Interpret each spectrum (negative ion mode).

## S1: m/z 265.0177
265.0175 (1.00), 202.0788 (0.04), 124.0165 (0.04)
Ion C12H9O5S-, likely [M-H]- of C12H10O5S; structure open.

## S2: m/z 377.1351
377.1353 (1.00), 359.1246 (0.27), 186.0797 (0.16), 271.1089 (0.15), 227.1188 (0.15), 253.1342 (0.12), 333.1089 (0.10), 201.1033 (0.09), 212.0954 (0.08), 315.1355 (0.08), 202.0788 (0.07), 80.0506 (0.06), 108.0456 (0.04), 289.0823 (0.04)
Ion C18H21N2O7-, likely [M-H]- of C18H22N2O7; structure open.
Annotated peaks: m/z 80.0506 C5H6N-; m/z 108.0456 C6H6NO-; m/z 186.0797 C11H10N2O-•; m/z 201.1033 C12H13N2O- (loss of C6H8O6); m/z 212.0954 C13H12N2O-•; m/z 227.1188 C14H15N2O- (loss of C4H6O6); m/z 253.1342 C16H17N2O- (loss of C2H4O6); m/z 271.1089 C15H15N2O3- (loss of C3H6O4); m/z 289.0823 C14H13N2O5- (loss of C4H8O2); m/z 315.1355 C17H19N2O4- (loss of CH2O3); m/z 333.1089 C16H17N2O6- (loss of C2H4O); m/z 359.1246 C18H19N2O6- (loss of H2O); m/z 377.1353 C18H21N2O7- precursor

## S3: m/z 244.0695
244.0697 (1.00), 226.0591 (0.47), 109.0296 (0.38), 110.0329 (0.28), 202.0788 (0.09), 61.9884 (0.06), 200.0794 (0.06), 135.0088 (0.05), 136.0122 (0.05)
Composition C14H11O4-; not identified further. The selected precursor is its M+1 isotope peak.

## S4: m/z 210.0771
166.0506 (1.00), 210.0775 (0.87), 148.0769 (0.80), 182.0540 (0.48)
Ion C10H12NO4-, likely [M-H]- of C10H13NO4; structure open.
Annotated peaks: m/z 148.0769 C9H10NO- (loss of CH2O3); m/z 166.0506 C8H8NO3- (loss of C2H4O); m/z 210.0775 C10H12NO4- precursor

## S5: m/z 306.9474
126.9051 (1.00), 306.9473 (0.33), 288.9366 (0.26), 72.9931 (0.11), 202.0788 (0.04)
Reads as inorganic or metal-containing ion.

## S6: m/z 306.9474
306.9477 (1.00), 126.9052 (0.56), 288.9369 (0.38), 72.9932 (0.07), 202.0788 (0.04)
Reads as inorganic or metal-containing ion.

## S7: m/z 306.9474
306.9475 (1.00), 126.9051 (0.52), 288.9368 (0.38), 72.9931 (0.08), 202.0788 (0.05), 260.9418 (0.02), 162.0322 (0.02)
Reads as inorganic or metal-containing ion.

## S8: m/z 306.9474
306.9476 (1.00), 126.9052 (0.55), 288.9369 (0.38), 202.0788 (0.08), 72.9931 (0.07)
Reads as inorganic or metal-containing ion.

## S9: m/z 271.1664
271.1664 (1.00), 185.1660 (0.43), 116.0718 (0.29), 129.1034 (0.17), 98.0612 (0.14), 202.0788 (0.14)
Ion C13H23N2O4-, likely [M-H]- of C13H24N2O4; structure open. Class: Carboxylic acids and derivatives.
Annotated peaks: m/z 98.0612 C5H8NO- (loss of C8H15NO3); m/z 116.0718 C5H10NO2- (loss of C8H13NO2); m/z 129.1034 C6H13N2O- (loss of C7H10O3); m/z 185.1660 C10H21N2O- (loss of C3H2O3); m/z 271.1664 C13H23N2O4- precursor
Structure candidates for C13H24N2O4 [M-H]-, most likely first: 2-(6-acetamidohexanoylamino)-3-methylbutanoic acid, CC(=O)NCCCCCC(=O)NC(C(=O)O)C(C)C, p=0.37; 4-[(2-acetamido-2,3-dimethylbutanoyl)amino]pentanoic acid, CC(=O)NC(C)(C(=O)NC(C)CCC(=O)O)C(C)C, p=0.07; 5-(6-acetamidohexanoylamino)pentanoic acid, CC(=O)NCCCCCC(=O)NCCCCC(=O)O, p=0.05; CC(=O)NC(CC(C)C)C(=O)NC(C(=O)O)C(C)C, p=0.05; other, p=0.46

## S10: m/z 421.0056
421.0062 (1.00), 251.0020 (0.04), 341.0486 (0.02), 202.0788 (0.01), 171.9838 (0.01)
[M-H]- of C18H14O8S2; a weak lead is 4-[3-(4-sulfophenoxy)phenoxy]benzenesulfonic acid, O=S(=O)(O)c1ccc(Oc2cccc(Oc3ccc(S(=O)(=O)O)cc3)c2)cc1 or something close to it. Class: Benzene and substituted derivatives.
Annotated peaks: m/z 171.9838 C6H4O4S-•; m/z 251.0020 C11H7O5S- (loss of C7H6O3S); m/z 341.0486 C18H13O5S- (loss of SO3); m/z 421.0062 C18H13O8S2- precursor
Structure candidates for C18H14O8S2 [M-H]-, most likely first: 4-[4-(4-sulfophenoxy)phenoxy]benzenesulfonic acid, O=S(=O)(O)c1ccc(Oc2ccc(Oc3ccc(S(=O)(=O)O)cc3)cc2)cc1, p=0.30; 4-[3-(4-sulfophenoxy)phenoxy]benzenesulfonic acid, O=S(=O)(O)c1ccc(Oc2cccc(Oc3ccc(S(=O)(=O)O)cc3)c2)cc1, p=0.12; O=S(=O)(O)c1ccccc1Oc1ccc(Oc2ccccc2S(=O)(=O)O)cc1 (in silico), p=0.03; other, p=0.55

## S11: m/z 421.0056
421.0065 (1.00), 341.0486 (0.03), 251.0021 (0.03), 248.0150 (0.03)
[M-H]- of C18H14O8S2; a weak lead is 4-[3-(4-sulfophenoxy)phenoxy]benzenesulfonic acid, O=S(=O)(O)c1ccc(Oc2cccc(Oc3ccc(S(=O)(=O)O)cc3)c2)cc1 or something close to it. Class: Benzene and substituted derivatives.
Annotated peaks: m/z 248.0150 C12H8O4S-•; m/z 251.0021 C11H7O5S- (loss of C7H6O3S); m/z 341.0486 C18H13O5S- (loss of SO3); m/z 421.0065 C18H13O8S2- precursor
Structure candidates for C18H14O8S2 [M-H]-, most likely first: 4-[4-(4-sulfophenoxy)phenoxy]benzenesulfonic acid, O=S(=O)(O)c1ccc(Oc2ccc(Oc3ccc(S(=O)(=O)O)cc3)cc2)cc1, p=0.30; 4-[3-(4-sulfophenoxy)phenoxy]benzenesulfonic acid, O=S(=O)(O)c1ccc(Oc2cccc(Oc3ccc(S(=O)(=O)O)cc3)c2)cc1, p=0.12; O=S(=O)(O)c1ccccc1Oc1ccc(Oc2ccccc2S(=O)(=O)O)cc1 (in silico), p=0.03; other, p=0.55

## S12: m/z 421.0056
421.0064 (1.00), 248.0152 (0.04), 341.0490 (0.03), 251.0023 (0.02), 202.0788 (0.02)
[M-H]- of C18H14O8S2; a weak lead is 4-[3-(4-sulfophenoxy)phenoxy]benzenesulfonic acid, O=S(=O)(O)c1ccc(Oc2cccc(Oc3ccc(S(=O)(=O)O)cc3)c2)cc1 or something close to it. Class: Benzene and substituted derivatives.
Annotated peaks: m/z 248.0152 C12H8O4S-•; m/z 251.0023 C11H7O5S- (loss of C7H6O3S); m/z 341.0490 C18H13O5S- (loss of SO3); m/z 421.0064 C18H13O8S2- precursor
Structure candidates for C18H14O8S2 [M-H]-, most likely first: 4-[4-(4-sulfophenoxy)phenoxy]benzenesulfonic acid, O=S(=O)(O)c1ccc(Oc2ccc(Oc3ccc(S(=O)(=O)O)cc3)cc2)cc1, p=0.30; 4-[3-(4-sulfophenoxy)phenoxy]benzenesulfonic acid, O=S(=O)(O)c1ccc(Oc2cccc(Oc3ccc(S(=O)(=O)O)cc3)c2)cc1, p=0.12; O=S(=O)(O)c1ccccc1Oc1ccc(Oc2ccccc2S(=O)(=O)O)cc1 (in silico), p=0.03; other, p=0.55

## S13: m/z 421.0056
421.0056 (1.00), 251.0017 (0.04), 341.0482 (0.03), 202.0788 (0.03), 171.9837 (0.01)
[M-H]- of C18H14O8S2; a weak lead is 4-[3-(4-sulfophenoxy)phenoxy]benzenesulfonic acid, O=S(=O)(O)c1ccc(Oc2cccc(Oc3ccc(S(=O)(=O)O)cc3)c2)cc1 or something close to it. Class: Benzene and substituted derivatives.
Annotated peaks: m/z 171.9837 C6H4O4S-•; m/z 251.0017 C11H7O5S- (loss of C7H6O3S); m/z 341.0482 C18H13O5S- (loss of SO3); m/z 421.0056 C18H13O8S2- precursor
Structure candidates for C18H14O8S2 [M-H]-, most likely first: 4-[4-(4-sulfophenoxy)phenoxy]benzenesulfonic acid, O=S(=O)(O)c1ccc(Oc2ccc(Oc3ccc(S(=O)(=O)O)cc3)cc2)cc1, p=0.30; 4-[3-(4-sulfophenoxy)phenoxy]benzenesulfonic acid, O=S(=O)(O)c1ccc(Oc2cccc(Oc3ccc(S(=O)(=O)O)cc3)c2)cc1, p=0.12; O=S(=O)(O)c1ccccc1Oc1ccc(Oc2ccccc2S(=O)(=O)O)cc1 (in silico), p=0.03; other, p=0.55

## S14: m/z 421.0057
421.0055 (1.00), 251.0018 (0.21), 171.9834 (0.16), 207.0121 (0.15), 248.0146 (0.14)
Ion formula probably C18H13O8S2-. Class: Benzene and substituted derivatives.
Annotated peaks: m/z 171.9834 C6H4O4S-•; m/z 207.0121 C10H7O3S-; m/z 248.0146 C12H8O4S-•; m/z 251.0018 C11H7O5S- (loss of C7H6O3S); m/z 421.0055 C18H13O8S2- precursor

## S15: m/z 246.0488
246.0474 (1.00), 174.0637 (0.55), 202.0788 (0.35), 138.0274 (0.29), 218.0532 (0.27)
Composition C13H9O5-; not identified further. The selected precursor is its M+1 isotope peak.

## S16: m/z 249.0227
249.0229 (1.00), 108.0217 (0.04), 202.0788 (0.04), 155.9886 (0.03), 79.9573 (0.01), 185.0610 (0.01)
[M-H]- of C12H10O4S, probably Bisphenol S, O=S(=O)(c1ccc(O)cc1)c1ccc(O)cc1. Class: Benzene and substituted derivatives.
Annotated peaks: m/z 108.0217 C6H4O2-•; m/z 155.9886 C6H4O3S-•; m/z 185.0610 C12H9O2- (loss of O2S); m/z 249.0229 C12H9O4S- precursor
Structure candidates for C12H10O4S [M-H]-, most likely first: Bisphenol S, O=S(=O)(c1ccc(O)cc1)c1ccc(O)cc1, p=0.78; 2,4 Bisphenol S, O=S(=O)(c1ccc(O)cc1)c1ccccc1O, p=0.07; other, p=0.15

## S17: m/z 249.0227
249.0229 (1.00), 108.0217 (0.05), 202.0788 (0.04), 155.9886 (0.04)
[M-H]- of C12H10O4S, probably Bisphenol S, O=S(=O)(c1ccc(O)cc1)c1ccc(O)cc1. Class: Benzene and substituted derivatives.
Annotated peaks: m/z 108.0217 C6H4O2-•; m/z 155.9886 C6H4O3S-•; m/z 249.0229 C12H9O4S- precursor
Structure candidates for C12H10O4S [M-H]-, most likely first: Bisphenol S, O=S(=O)(c1ccc(O)cc1)c1ccc(O)cc1, p=0.76; 2,4 Bisphenol S, O=S(=O)(c1ccc(O)cc1)c1ccccc1O, p=0.07; other, p=0.17

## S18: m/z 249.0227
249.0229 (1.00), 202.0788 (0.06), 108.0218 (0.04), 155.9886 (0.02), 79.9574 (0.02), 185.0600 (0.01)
[M-H]- of C12H10O4S, probably Bisphenol S, O=S(=O)(c1ccc(O)cc1)c1ccc(O)cc1. Class: Benzene and substituted derivatives.
Annotated peaks: m/z 108.0218 C6H4O2-•; m/z 155.9886 C6H4O3S-•; m/z 185.0600 C12H9O2- (loss of O2S); m/z 249.0229 C12H9O4S- precursor
Structure candidates for C12H10O4S [M-H]-, most likely first: Bisphenol S, O=S(=O)(c1ccc(O)cc1)c1ccc(O)cc1, p=0.78; 2,4 Bisphenol S, O=S(=O)(c1ccc(O)cc1)c1ccccc1O, p=0.07; other, p=0.15

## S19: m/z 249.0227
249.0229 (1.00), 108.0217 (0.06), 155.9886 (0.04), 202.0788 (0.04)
[M-H]- of C12H10O4S, probably Bisphenol S, O=S(=O)(c1ccc(O)cc1)c1ccc(O)cc1. Class: Benzene and substituted derivatives.
Annotated peaks: m/z 108.0217 C6H4O2-•; m/z 155.9886 C6H4O3S-•; m/z 249.0229 C12H9O4S- precursor
Structure candidates for C12H10O4S [M-H]-, most likely first: Bisphenol S, O=S(=O)(c1ccc(O)cc1)c1ccc(O)cc1, p=0.76; 2,4 Bisphenol S, O=S(=O)(c1ccc(O)cc1)c1ccccc1O, p=0.07; other, p=0.17

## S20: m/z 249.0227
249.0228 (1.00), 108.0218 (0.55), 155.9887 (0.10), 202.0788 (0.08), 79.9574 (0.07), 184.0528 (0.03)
[M-H]- of C12H10O4S, probably Bisphenol S, O=S(=O)(c1ccc(O)cc1)c1ccc(O)cc1. Class: Benzene and substituted derivatives.
Annotated peaks: m/z 108.0218 C6H4O2-•; m/z 155.9887 C6H4O3S-•; m/z 249.0228 C12H9O4S- precursor
Structure candidates for C12H10O4S [M-H]-, most likely first: Bisphenol S, O=S(=O)(c1ccc(O)cc1)c1ccc(O)cc1, p=0.77; 2,4 Bisphenol S, O=S(=O)(c1ccc(O)cc1)c1ccccc1O, p=0.07; other, p=0.16

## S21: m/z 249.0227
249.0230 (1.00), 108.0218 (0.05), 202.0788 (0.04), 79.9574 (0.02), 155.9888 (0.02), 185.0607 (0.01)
[M-H]- of C12H10O4S, probably Bisphenol S, O=S(=O)(c1ccc(O)cc1)c1ccc(O)cc1. Class: Benzene and substituted derivatives.
Annotated peaks: m/z 108.0218 C6H4O2-•; m/z 155.9888 C6H4O3S-•; m/z 185.0607 C12H9O2- (loss of O2S); m/z 249.0230 C12H9O4S- precursor
Structure candidates for C12H10O4S [M-H]-, most likely first: Bisphenol S, O=S(=O)(c1ccc(O)cc1)c1ccc(O)cc1, p=0.78; 2,4 Bisphenol S, O=S(=O)(c1ccc(O)cc1)c1ccccc1O, p=0.07; other, p=0.15

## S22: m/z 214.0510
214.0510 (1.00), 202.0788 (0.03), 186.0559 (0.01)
Ion formula probably C12H8NO3-.
